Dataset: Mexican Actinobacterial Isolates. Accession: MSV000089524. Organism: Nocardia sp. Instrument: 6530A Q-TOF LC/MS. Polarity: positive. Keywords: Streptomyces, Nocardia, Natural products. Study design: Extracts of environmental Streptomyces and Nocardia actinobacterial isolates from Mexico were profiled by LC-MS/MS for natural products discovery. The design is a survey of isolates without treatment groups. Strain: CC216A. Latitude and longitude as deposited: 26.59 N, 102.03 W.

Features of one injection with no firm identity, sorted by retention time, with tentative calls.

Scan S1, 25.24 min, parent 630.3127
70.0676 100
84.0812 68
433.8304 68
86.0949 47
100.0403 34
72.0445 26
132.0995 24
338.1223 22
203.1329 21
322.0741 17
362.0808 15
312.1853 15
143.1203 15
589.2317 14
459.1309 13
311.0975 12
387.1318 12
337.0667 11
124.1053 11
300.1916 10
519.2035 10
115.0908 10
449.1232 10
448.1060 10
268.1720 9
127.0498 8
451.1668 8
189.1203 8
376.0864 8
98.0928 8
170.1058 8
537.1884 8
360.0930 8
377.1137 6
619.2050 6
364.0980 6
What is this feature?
Low-mass fragments fit 100.0403 C4H6NO2+, 86.0949 C5H12N+, 84.0812 C5H10N+, 72.0445 C3H6NO+. Possible markers: 86.0949 (leucine or isoleucine immonium), 84.0812 (lysine or pipecolate immonium).

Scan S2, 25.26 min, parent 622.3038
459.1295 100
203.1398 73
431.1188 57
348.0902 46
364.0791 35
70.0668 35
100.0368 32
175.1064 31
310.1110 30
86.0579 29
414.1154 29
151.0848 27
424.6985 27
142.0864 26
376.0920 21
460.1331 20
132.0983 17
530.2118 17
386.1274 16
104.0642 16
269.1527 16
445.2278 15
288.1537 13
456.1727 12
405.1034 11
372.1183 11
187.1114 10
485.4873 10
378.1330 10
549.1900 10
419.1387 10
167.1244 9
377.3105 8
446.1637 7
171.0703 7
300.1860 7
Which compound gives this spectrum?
Low-mass fragments fit 70.0668 C4H8N+. Possible markers: 70.0668 (proline immonium).

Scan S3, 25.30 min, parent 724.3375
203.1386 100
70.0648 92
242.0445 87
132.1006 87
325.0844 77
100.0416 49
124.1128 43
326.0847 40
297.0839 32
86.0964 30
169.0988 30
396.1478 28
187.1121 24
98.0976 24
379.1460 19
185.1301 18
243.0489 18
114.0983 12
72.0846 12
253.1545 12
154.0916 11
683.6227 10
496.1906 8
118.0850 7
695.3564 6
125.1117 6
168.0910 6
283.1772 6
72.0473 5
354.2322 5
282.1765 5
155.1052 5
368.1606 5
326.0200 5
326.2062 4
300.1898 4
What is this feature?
Low-mass fragments fit 124.1128 C8H14N+, 118.0850 C5H12NO2+, 98.0976 C6H12N+, 86.0964 C5H12N+, 70.0648 C4H8N+. Possible markers: 86.0964 (leucine or isoleucine immonium), 70.0648 (proline immonium).

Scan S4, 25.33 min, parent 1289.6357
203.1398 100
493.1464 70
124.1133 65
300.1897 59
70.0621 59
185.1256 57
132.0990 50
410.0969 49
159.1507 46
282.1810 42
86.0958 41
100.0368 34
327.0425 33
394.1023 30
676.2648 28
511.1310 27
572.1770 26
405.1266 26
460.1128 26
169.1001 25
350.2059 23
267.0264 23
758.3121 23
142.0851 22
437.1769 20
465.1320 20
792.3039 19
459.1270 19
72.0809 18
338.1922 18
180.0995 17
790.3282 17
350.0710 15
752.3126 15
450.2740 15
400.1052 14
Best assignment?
Low-mass fragments fit 159.1507 C8H19N2O+, 124.1133 C8H14N+, 86.0958 C5H12N+, 72.0809 C4H10N+. Possible markers: 86.0958 (leucine or isoleucine immonium).

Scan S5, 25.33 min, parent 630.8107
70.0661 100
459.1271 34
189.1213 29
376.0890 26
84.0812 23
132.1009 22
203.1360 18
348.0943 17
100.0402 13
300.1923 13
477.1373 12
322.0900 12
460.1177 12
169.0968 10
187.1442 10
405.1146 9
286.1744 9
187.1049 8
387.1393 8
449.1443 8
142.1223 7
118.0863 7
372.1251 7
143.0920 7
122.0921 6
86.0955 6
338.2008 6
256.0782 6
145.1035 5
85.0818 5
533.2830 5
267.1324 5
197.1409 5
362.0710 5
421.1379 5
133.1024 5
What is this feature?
Low-mass fragments fit 118.0863 C5H12NO2+, 100.0402 C4H6NO2+, 86.0955 C5H12N+, 84.0812 C5H10N+, 70.0661 C4H8N+. Possible markers: 84.0812 (lysine or pipecolate immonium), 70.0661 (proline immonium).

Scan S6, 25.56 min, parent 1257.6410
459.1310 100
203.1379 58
431.1375 27
132.1012 23 C6H14NO2+
376.0915 23
530.2059 20
100.0395 18 C4H6NO2+
300.1887 15
449.1402 15
558.1923 15
405.1197 12
282.1801 10
169.0988 10 C8H13N2O2+
143.0887 9
302.1718 8
189.1244 8 C8H17N2O3+
386.1330 8
185.1247 8
124.1119 8 C8H14N+
86.0557 7
348.0939 7
86.0974 6 C5H12N+
350.1182 6
55.0503 6
187.1088 6 C8H15N2O3+
98.0951 5 C6H12N+
126.0907 5 C7H12NO+
72.0831 5
322.1106 5
447.1580 5
154.0795 5
197.1337 5
387.1418 4
433.1300 4
185.0923 4 C8H13N2O3+
Annotation?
Ion formula probably C62H89N12O16+. Likely class: Peptidomimetics. Confidence 0.63.
Chance of each structure: 0.30 Cc1c2oc3c(C)ccc(C(=O)NC4C(=O)NC(C(C)C)C(=O)N5CCCC5C(=O)N(C)CC(=O)N(C)C(C(C)C)C(=O)OC4C)c3nc-2c(C(=O)NC2C(=O)NC(C(C)C)C(=O)N3CCCC3C(=O)N(C)CC(=O)N(C)C(C(C)C)C(=O)OC2C)cc1=O as [M+NH4]+; 0.09 Cc1c2oc3c(C)ccc(C(=O)NC4C(=O)NC(C(C)C)C(O)N5CCCC5C(=O)N(C)CC(=O)N(C)C(C(C)C)C(=O)OC4C)c3nc-2c(C(=O)NC2C(=O)NC(C(C)C)C(=O)N3CCCC3C(=O)N(C)CC(=O)N(C)C(C(C)C)C(=O)OC2C)c(N)c1=O as [M+H]+; 0.07 CCC(C)C1NC(=O)C(NC(=O)c2ccc(C)c3oc4c(C)c(=O)c(N)c(C(=O)NC5C(=O)NC(C(C)CC)C(=O)N6CCCC6C(=O)N(C)CC(=O)N(C)C(C(C)C)C(=O)OC5C)c-4nc23)C(C)OC(=O)C(C(C)C)N(C)C(=O)CN(C)C(=O)CN(C)C1=O as [M+H]+; 0.54 other

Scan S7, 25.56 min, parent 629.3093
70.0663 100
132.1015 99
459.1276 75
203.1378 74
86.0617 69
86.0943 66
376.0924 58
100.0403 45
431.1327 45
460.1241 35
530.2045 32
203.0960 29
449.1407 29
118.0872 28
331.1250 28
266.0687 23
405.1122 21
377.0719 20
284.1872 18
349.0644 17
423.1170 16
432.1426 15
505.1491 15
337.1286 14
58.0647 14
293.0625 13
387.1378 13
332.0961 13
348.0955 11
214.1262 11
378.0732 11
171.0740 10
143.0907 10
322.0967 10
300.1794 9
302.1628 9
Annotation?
Low-mass fragments fit 118.0872 C5H12NO2+, 100.0403 C4H6NO2+, 86.0617 C4H8NO+, 70.0663 C4H8N+, 58.0647 C3H8N+. Possible markers: 70.0663 (proline immonium).

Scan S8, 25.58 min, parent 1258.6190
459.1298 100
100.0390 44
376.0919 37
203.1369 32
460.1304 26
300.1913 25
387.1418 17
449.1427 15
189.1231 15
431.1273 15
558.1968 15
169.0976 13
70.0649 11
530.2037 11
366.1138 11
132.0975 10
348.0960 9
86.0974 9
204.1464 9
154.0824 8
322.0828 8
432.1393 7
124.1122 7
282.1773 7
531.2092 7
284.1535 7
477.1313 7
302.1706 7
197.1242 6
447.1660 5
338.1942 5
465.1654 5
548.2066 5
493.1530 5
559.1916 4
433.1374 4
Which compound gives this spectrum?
Likely formula C61H84N12O17 ([M+H]+, ion C61H85N12O17+). What was isolated is the M+1 isotope of that ion. Confidence 0.71.

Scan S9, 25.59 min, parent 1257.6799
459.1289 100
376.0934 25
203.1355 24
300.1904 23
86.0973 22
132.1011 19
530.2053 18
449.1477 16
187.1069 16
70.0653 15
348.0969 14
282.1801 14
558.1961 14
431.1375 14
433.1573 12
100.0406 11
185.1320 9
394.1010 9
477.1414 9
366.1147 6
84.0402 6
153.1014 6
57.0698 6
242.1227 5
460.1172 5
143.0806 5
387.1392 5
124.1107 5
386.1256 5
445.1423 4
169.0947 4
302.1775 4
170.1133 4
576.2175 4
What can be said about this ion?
Low-mass fragments fit 100.0406 C4H6NO2+, 86.0973 C5H12N+, 70.0653 C4H8N+, 57.0698 C4H9+. Possible markers: 86.0973 (leucine or isoleucine immonium), 70.0653 (proline immonium).

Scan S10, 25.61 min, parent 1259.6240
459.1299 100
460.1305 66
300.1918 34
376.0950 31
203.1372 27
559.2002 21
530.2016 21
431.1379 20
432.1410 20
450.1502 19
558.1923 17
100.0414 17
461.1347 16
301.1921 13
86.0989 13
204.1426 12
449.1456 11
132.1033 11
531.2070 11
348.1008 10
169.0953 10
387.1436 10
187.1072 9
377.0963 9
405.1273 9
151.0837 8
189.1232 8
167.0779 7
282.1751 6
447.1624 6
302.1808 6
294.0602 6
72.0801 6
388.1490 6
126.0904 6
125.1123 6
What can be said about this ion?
Likely formula C61H84N12O17 ([M+H]+, ion C61H85N12O17+). Likely class: Peptidomimetics. What was isolated is the M+2 isotope of that ion. Confidence 0.78.

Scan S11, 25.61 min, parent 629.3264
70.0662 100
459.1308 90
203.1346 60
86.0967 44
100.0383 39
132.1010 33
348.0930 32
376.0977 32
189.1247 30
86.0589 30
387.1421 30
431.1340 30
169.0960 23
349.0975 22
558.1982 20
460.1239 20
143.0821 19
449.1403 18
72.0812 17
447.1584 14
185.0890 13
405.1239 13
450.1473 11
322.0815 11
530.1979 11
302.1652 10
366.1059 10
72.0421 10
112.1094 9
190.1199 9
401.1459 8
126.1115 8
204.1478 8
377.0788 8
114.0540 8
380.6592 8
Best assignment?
Low-mass fragments fit 86.0967 C5H12N+, 86.0589 C4H8NO+, 72.0812 C4H10N+, 70.0662 C4H8N+. Possible markers: 86.0967 (leucine or isoleucine immonium), 70.0662 (proline immonium).

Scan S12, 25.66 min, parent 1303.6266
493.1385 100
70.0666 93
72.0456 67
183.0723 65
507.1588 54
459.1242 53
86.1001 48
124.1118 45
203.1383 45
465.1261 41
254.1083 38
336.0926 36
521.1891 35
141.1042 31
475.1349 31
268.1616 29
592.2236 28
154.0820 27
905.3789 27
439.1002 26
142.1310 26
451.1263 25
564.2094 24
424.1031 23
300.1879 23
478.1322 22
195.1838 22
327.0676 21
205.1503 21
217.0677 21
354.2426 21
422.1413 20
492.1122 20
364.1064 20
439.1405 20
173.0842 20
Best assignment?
Low-mass fragments fit 72.0456 C3H6NO+, 70.0666 C4H8N+. Possible markers: 70.0666 (proline immonium).

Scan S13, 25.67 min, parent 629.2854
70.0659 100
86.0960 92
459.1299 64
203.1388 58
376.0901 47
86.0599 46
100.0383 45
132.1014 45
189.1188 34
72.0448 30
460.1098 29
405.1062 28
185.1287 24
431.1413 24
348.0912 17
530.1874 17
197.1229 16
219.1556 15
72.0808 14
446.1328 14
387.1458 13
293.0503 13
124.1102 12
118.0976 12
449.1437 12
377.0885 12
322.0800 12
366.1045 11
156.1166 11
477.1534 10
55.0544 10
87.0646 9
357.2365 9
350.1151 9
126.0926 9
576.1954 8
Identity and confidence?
Low-mass fragments fit 118.0976 C4H12N3O+, 86.0960 C5H12N+, 86.0599 C4H8NO+, 72.0808 C4H10N+, 72.0448 C3H6NO+, 70.0659 C4H8N+, 55.0544 C4H7+. Possible markers: 86.0960 (leucine or isoleucine immonium), 70.0659 (proline immonium).

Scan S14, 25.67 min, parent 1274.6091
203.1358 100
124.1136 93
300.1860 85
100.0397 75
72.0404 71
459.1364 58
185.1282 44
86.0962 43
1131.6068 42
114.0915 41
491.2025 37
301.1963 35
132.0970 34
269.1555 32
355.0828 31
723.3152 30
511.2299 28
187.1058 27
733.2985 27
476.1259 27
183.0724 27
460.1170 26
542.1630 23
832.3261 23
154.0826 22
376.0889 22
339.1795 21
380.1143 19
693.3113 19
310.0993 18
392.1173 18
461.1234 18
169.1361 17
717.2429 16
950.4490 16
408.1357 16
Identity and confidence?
Low-mass fragments fit 124.1136 C8H14N+, 100.0397 C4H6NO2+, 86.0962 C5H12N+. Possible markers: 86.0962 (leucine or isoleucine immonium).

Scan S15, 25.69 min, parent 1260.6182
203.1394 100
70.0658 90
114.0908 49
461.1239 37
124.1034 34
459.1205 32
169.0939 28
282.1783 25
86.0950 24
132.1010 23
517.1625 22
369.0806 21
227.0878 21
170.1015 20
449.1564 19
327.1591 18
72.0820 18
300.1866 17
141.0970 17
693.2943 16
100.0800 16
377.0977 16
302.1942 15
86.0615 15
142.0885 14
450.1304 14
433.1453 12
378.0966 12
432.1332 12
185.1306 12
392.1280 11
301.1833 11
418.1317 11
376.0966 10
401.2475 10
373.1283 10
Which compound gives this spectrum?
Low-mass fragments fit 86.0950 C5H12N+, 86.0615 C4H8NO+, 72.0820 C4H10N+, 70.0658 C4H8N+. Possible markers: 86.0950 (leucine or isoleucine immonium), 70.0658 (proline immonium).
